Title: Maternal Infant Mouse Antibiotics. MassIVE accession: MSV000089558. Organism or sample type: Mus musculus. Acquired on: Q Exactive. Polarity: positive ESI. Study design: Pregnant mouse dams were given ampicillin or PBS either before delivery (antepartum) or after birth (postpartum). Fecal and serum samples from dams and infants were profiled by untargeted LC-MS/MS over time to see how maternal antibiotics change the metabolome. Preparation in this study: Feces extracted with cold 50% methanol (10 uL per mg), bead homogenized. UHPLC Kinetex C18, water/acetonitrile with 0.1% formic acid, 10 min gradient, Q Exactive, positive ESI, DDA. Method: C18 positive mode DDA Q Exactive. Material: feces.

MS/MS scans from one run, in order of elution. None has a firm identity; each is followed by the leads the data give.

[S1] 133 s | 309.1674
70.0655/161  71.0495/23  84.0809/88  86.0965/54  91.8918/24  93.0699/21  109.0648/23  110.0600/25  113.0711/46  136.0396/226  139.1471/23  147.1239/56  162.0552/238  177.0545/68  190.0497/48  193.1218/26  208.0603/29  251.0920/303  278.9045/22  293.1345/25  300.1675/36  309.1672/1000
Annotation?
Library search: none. No confident formula. Small ions: 147.1239 C5H15N4O+, 113.0711 C5H9N2O+, 110.0600 C6H8NO+, 109.0648 C7H9O+, 86.0965 C5H12N+, 84.0809 C5H10N+, 71.0495 C4H7O+, 70.0655 C4H8N+. Often a marker: 86.0965 (leucine or isoleucine immonium), 84.0809 (lysine or pipecolate immonium), 70.0655 (proline immonium); isomers are possible.

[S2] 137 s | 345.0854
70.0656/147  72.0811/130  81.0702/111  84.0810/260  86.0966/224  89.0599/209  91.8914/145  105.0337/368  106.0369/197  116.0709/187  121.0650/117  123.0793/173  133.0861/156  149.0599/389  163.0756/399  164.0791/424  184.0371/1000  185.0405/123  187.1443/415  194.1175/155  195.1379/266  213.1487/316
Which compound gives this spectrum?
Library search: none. No confident formula. Small ions: 133.0861 C6H13O3+, 121.0650 C8H9O+, 116.0709 C5H10NO2+, 89.0599 C4H9O2+, 86.0966 C5H12N+, 84.0810 C5H10N+, 72.0811 C4H10N+, 70.0656 C4H8N+. Often a marker: 133.0861 (polyethylene glycol unit), 89.0599 (polyethylene glycol unit), 86.0966 (leucine or isoleucine immonium); isomers are possible.

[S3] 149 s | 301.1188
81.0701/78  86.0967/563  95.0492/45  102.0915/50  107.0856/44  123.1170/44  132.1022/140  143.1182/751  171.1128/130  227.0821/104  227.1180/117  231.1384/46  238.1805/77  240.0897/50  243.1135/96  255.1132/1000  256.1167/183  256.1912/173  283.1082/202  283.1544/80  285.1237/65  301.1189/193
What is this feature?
Fragments: 283.1082 C16H15N2O3+, 255.1132 C15H15N2O2+, 227.1180 C14H15N2O+, 227.0821 C13H11N2O2+. Likely formula C16H16N2O4 ([M+H]+, ion C16H17N2O4+).

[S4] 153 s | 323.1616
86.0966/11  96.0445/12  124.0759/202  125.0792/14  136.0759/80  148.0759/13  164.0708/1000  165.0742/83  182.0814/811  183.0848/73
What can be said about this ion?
Fragment formulas: 182.0814 C9H12NO3+, 164.0708 C9H10NO2+, 136.0759 C8H10NO+, 124.0759 C7H10NO+. Ion formula probably C16H23N2O5+. (p = 0.51)

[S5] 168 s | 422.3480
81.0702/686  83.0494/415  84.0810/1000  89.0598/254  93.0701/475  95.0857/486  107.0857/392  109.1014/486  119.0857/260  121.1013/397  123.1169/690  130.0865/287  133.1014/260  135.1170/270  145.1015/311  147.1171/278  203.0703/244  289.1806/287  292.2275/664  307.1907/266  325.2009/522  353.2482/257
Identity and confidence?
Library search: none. Formula candidates: C22H48NO6+ 0.38. Small ions: 123.1169 C9H15+, 121.1013 C9H13+, 109.1014 C8H13+, 95.0857 C7H11+, 93.0701 C7H9+, 84.0810 C5H10N+, 83.0494 C5H7O+, 81.0702 C6H9+. Often a marker: 84.0810 (lysine or pipecolate immonium); isomers are possible.

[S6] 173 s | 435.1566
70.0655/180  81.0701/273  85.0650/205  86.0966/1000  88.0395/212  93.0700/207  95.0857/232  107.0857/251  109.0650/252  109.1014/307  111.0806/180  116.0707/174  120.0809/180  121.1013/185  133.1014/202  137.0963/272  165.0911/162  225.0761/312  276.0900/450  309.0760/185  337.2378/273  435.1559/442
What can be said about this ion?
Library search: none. No confident formula. Small ions: 137.0963 C9H13O+, 109.1014 C8H13+, 109.0650 C7H9O+, 107.0857 C8H11+, 95.0857 C7H11+, 88.0395 C3H6NO2+, 86.0966 C5H12N+, 81.0701 C6H9+. Often a marker: 86.0966 (leucine or isoleucine immonium); isomers are possible.

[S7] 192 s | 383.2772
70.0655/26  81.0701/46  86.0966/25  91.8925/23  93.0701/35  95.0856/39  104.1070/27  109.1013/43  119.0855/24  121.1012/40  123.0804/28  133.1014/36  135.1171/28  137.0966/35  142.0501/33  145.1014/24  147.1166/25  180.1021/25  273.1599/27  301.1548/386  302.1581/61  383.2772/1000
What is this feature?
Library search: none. No confident formula. Small ions: 142.0501 C6H8NO3+, 137.0966 C9H13O+, 133.1014 C10H13+, 121.1012 C9H13+, 109.1013 C8H13+, 95.0856 C7H11+, 93.0701 C7H9+, 81.0701 C6H9+.

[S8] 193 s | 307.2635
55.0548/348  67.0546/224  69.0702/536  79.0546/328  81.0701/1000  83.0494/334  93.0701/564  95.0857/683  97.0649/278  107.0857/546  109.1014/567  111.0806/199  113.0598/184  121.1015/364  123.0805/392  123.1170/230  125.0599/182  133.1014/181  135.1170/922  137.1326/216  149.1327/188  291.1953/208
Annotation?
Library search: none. No confident formula. Small ions: 135.1170 C10H15+, 123.0805 C8H11O+, 109.1014 C8H13+, 107.0857 C8H11+, 95.0857 C7H11+, 93.0701 C7H9+, 81.0701 C6H9+, 69.0702 C5H9+.

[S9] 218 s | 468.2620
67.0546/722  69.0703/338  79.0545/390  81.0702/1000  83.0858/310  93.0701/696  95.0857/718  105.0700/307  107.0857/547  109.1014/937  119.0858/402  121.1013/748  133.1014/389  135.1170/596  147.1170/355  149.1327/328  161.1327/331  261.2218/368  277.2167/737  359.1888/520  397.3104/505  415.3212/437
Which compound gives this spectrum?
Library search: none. No confident formula. Small ions: 135.1170 C10H15+, 121.1013 C9H13+, 109.1014 C8H13+, 107.0857 C8H11+, 95.0857 C7H11+, 93.0701 C7H9+, 81.0702 C6H9+, 67.0546 C5H7+.

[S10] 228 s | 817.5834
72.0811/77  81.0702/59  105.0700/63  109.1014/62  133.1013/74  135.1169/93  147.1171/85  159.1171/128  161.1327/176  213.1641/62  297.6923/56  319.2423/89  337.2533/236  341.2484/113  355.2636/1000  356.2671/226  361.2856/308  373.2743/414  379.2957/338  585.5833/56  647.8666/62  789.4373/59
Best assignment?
Peaks explained: 373.2743 C24H37O3+, 355.2636 C24H35O2+, 337.2533 C24H33O+, 161.1327 C12H17+. Ion formula probably C48H81O10+. (p = 0.89)

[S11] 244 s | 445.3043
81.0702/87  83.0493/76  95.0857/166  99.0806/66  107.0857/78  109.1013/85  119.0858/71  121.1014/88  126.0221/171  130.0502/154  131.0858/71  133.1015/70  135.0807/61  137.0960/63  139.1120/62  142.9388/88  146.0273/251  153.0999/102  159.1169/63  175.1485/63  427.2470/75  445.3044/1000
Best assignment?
Likely formula C24H42N2O4 ([M+Na]+, ion C24H42N2NaO4+). This ion alone may not settle the call. (p = 0.81)

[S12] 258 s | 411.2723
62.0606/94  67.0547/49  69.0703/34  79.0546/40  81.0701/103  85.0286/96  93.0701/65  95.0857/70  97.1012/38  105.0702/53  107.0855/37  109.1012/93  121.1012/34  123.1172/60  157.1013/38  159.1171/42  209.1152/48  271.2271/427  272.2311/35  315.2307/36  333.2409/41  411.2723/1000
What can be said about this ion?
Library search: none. No confident formula. Small ions: 123.1172 C9H15+, 109.1012 C8H13+, 105.0702 C8H9+, 95.0857 C7H11+, 93.0701 C7H9+, 85.0286 C4H5O2+, 81.0701 C6H9+, 62.0606 C2H8NO+.

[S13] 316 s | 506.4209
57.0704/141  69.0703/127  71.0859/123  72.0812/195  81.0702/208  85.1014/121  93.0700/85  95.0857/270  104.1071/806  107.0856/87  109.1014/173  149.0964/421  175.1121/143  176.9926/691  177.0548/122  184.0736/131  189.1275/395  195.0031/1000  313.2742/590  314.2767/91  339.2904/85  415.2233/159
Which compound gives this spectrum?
Ion formula probably C31H56NO4+. This spectrum alone may not be enough to confirm it. (p = 0.75)

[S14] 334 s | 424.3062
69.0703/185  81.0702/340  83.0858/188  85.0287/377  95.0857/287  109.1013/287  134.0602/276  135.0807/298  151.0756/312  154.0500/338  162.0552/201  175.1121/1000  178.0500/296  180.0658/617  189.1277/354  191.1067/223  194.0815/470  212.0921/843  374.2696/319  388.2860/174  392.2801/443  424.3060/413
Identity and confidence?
Main product ions: 212.0921 C10H14NO4+, 180.0658 C9H10NO3+, 175.1121 C12H15O+. Likely formula C24H41NO5 ([M+H]+, ion C24H42NO5+). (p = 0.82)

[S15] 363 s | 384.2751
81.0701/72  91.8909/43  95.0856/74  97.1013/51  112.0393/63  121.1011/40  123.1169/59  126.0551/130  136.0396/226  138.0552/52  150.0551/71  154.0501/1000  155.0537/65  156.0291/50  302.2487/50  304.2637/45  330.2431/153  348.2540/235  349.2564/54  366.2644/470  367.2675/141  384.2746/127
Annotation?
Fragment formulas: 366.2644 C21H36NO4+, 348.2540 C21H34NO3+, 154.0501 C7H8NO3+, 136.0396 C7H6NO2+. Likely formula C21H37NO5 ([M+H]+, ion C21H38NO5+). (p = 0.84)

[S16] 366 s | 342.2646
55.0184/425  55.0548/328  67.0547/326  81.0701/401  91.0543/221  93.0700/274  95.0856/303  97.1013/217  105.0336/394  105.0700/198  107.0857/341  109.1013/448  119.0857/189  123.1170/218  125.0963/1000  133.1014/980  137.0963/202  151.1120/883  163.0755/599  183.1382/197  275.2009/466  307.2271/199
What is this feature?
Fragment formulas: 163.0755 C10H11O2+, 151.1120 C10H15O+, 133.1014 C10H13+, 125.0963 C8H13O+. Tentatively the lipid FA 18:3;O2 methyl ester (C19H32O4, [M+NH4]+). (p = 0.66)

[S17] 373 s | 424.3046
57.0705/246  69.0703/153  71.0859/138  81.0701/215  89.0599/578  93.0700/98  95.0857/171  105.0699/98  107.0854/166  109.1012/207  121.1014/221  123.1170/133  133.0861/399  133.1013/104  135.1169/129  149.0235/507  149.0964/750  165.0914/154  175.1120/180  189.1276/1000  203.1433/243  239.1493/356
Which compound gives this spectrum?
Ion formula probably C22H43NNaO5+. This ion alone may not settle the call. (p = 0.63)

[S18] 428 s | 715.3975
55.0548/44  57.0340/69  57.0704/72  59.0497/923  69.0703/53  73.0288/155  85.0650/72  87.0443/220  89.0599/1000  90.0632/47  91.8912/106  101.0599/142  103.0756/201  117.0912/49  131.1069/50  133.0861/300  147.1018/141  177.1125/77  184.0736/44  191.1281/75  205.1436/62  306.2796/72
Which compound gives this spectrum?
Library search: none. No confident formula. Small ions: 147.1018 C7H15O3+, 133.0861 C6H13O3+, 103.0756 C5H11O2+, 101.0599 C5H9O2+, 89.0599 C4H9O2+, 87.0443 C4H7O2+, 73.0288 C3H5O2+, 59.0497 C3H7O+. Often a marker: 133.0861 (polyethylene glycol unit), 89.0599 (polyethylene glycol unit); isomers are possible.

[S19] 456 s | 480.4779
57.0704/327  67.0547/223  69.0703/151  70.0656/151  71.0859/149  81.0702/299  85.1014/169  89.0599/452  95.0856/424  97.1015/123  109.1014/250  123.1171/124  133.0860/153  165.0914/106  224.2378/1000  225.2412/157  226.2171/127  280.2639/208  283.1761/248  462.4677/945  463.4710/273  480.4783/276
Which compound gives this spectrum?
Assigned ions: 462.4677 C31H60NO+, 224.2378 C15H30N+, 95.0856 C7H11+. Ion formula probably C31H62NO2+. (p = 0.57)

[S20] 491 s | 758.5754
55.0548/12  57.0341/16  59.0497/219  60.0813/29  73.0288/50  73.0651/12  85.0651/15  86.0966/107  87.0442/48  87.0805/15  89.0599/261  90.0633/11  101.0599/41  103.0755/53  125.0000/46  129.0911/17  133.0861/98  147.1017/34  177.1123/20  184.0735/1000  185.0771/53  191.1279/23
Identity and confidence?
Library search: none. No confident formula. Small ions: 133.0861 C6H13O3+, 103.0755 C5H11O2+, 89.0599 C4H9O2+, 86.0966 C5H12N+, 59.0497 C3H7O+. Often a marker: 89.0599 (polyethylene glycol unit); isomers are possible.
